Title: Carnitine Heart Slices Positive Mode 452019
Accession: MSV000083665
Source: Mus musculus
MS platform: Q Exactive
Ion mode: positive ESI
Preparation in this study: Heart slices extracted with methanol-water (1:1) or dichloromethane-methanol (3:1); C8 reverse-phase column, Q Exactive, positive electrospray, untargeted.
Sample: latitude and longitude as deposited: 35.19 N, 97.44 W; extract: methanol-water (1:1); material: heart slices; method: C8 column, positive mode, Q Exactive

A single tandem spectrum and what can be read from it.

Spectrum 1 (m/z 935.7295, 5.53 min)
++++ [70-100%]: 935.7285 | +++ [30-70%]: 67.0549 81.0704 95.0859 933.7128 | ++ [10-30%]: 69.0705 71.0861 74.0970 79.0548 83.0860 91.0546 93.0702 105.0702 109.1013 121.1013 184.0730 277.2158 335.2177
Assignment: Best ion formula, uncertain: C57H100NaO8+.
Annotated peaks: m/z 67.0549 C5H7+ | m/z 69.0705 C5H9+ | m/z 71.0861 C5H11+ | m/z 79.0548 C6H7+ | m/z 81.0704 C6H9+ | m/z 83.0860 C6H11+ | m/z 91.0546 C7H7+ | m/z 93.0702 C7H9+ | m/z 95.0859 C7H11+ | m/z 105.0702 C8H9+ | m/z 109.1013 C8H13+ | m/z 121.1013 C9H13+ | m/z 184.0730 C9H12O4+• | m/z 935.7285 C57H100NaO8+ (precursor)
